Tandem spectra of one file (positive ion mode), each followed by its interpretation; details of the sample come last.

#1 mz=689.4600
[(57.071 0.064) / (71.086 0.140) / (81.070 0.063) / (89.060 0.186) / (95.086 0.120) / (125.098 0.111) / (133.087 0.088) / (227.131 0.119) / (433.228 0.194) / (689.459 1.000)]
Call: Low-mass fragments fit 95.086 C7H11+, 89.060 C4H9O2+, 81.070 C6H9+, 71.086 C5H11+, 57.071 C4H9+. No confident formula. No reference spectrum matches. RT = 350 s

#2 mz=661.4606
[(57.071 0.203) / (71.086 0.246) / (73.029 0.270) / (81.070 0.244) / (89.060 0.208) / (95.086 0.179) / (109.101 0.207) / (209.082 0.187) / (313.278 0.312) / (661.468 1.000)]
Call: Low-mass fragments fit 109.101 C8H13+, 95.086 C7H11+, 89.060 C4H9O2+, 81.070 C6H9+, 73.029 C3H5O2+, 71.086 C5H11+, 57.071 C4H9+. No confident formula. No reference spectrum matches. RT = 348 s

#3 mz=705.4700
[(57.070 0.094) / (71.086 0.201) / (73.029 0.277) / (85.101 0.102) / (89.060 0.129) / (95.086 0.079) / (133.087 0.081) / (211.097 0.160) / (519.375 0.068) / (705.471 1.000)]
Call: Low-mass fragments fit 95.086 C7H11+, 89.060 C4H9O2+, 85.101 C6H13+, 73.029 C3H5O2+, 71.086 C5H11+, 57.070 C4H9+. No confident formula. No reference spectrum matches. RT = 350 s

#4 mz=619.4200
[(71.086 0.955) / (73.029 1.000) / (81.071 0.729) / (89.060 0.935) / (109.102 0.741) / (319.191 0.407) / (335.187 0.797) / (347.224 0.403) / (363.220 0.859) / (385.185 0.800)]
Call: Low-mass fragments fit 109.102 C8H13+, 89.060 C4H9O2+, 81.071 C6H9+, 73.029 C3H5O2+, 71.086 C5H11+. Ranked ion formulas (unconfirmed): C36H59O8+ (score 0.43, explains 94%). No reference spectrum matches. RT = 351 s

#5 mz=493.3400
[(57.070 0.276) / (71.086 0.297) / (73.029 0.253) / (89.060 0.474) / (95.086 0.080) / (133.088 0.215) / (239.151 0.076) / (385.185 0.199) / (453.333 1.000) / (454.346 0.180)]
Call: Low-mass fragments fit 95.086 C7H11+, 89.060 C4H9O2+, 73.029 C3H5O2+, 71.086 C5H11+, 57.070 C4H9+. No confident formula. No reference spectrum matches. RT = 349 s

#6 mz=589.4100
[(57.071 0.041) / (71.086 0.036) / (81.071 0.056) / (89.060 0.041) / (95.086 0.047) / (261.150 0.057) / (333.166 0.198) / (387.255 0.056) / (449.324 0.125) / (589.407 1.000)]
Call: Best ion formula, uncertain: C33H58NaO7+. (p = 0.81). RT = 348 s.
Fragment ions: 57.071 = C4H9+; 71.086 = C5H11+; 81.071 = C6H9+; 95.086 = C7H11+; 261.150 = C16H21O3+; 333.166 = C17H26NaO5+; 589.407 = C33H58NaO7+ precursor

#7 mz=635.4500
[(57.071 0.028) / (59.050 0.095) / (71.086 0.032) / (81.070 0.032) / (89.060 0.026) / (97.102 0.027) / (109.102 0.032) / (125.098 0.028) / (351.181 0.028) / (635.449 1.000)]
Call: Low-mass fragments fit 109.102 C8H13+, 97.102 C7H13+, 89.060 C4H9O2+, 81.070 C6H9+, 71.086 C5H11+, 59.050 C3H7O+, 57.071 C4H9+. Ranked ion formulas (unconfirmed): C37H63O8+ (score 0.36, explains 86%). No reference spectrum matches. RT = 348 s

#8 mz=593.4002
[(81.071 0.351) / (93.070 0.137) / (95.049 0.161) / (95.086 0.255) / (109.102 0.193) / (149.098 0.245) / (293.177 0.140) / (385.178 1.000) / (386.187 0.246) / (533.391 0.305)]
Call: Low-mass fragments fit 109.102 C8H13+, 95.086 C7H11+, 93.070 C7H9+, 81.071 C6H9+. Ranked ion formulas (unconfirmed): C29H57N2O10+ (score 0.10, explains 87%). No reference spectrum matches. RT = 351 s

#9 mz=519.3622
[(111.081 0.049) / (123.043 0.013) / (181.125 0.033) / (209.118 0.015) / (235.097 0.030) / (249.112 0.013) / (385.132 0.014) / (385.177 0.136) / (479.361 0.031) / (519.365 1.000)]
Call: Low-mass fragments fit 111.081 C7H11O+. No confident formula. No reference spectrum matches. RT = 352 s

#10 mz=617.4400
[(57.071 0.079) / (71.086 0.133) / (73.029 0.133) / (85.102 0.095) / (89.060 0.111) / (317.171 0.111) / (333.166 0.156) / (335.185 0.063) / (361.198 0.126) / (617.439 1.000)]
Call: Best ion formula, uncertain: C35H62NaO7+. This ion alone may not settle the call. (p = 0.51). RT = 352 s.
Fragment ions: 57.071 = C4H9+; 71.086 = C5H11+; 73.029 = C3H5O2+; 85.102 = C6H13+; 317.171 = C17H26NaO4+; 361.198 = C19H30NaO5+; 617.439 = C35H62NaO7+ precursor

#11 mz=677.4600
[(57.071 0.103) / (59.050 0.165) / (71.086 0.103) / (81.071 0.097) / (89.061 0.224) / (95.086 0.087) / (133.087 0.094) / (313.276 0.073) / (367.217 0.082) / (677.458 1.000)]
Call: Best ion formula, uncertain: C34H70KO10+. This ion alone may not settle the call. (p = 0.67). RT = 349 s.
Fragment ions: 57.071 = C4H9+; 59.050 = C3H7O+; 71.086 = C5H11+; 81.071 = C6H9+; 95.086 = C7H11+; 313.276 = C19H37O3+; 677.458 = C34H70KO10+ precursor

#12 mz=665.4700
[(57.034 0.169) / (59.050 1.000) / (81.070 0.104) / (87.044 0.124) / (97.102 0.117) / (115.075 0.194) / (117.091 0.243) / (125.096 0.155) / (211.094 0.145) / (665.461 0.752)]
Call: Low-mass fragments fit 97.102 C7H13+, 87.044 C4H7O2+, 81.070 C6H9+, 59.050 C3H7O+, 57.034 C3H5O+. No confident formula. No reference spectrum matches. RT = 349 s

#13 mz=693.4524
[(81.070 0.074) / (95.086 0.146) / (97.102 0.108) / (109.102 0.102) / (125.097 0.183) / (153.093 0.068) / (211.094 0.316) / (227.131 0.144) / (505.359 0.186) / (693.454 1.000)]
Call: Best ion formula, uncertain: C37H66NaO10+. RT = 348 s.
Fragment ions: 81.070 = C6H9+; 95.086 = C7H11+; 97.102 = C7H13+; 109.102 = C8H13+; 211.094 = C9H16NaO4+; 693.454 = C37H66NaO10+ precursor

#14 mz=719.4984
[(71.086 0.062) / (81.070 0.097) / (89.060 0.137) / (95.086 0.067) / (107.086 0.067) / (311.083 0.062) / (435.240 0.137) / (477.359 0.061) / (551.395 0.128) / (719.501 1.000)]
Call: Low-mass fragments fit 107.086 C8H11+, 95.086 C7H11+, 89.060 C4H9O2+, 81.070 C6H9+, 71.086 C5H11+. No confident formula. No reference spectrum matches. RT = 350 s

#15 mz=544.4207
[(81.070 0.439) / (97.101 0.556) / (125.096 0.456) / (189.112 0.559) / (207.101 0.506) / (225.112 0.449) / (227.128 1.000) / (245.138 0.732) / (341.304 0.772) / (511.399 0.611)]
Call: Likely formula C30H54O7 ([M+NH4]+, ion C30H58NO7+). This scan alone may not settle the call. (p = 0.79). RT = 350 s.
Fragment ions: 81.070 = C6H9+; 97.101 = C7H13+; 189.112 = C9H17O4+; 207.101 = C12H15O3+; 225.112 = C12H17O4+; 227.128 = C12H19O4+; 245.138 = C12H21O5+; 341.304 = C21H41O3+

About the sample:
Organism: Homo sapiens
Acquired on: Q Exactive
Preparation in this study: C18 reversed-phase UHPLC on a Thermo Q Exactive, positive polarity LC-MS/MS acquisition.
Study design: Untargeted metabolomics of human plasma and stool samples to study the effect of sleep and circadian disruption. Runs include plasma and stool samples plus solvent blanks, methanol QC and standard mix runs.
Method: C18 RP-UHPLC, positive mode, Q Exactive
Material: feces
Data set: ONR HumanStudy
Keywords: Sleep
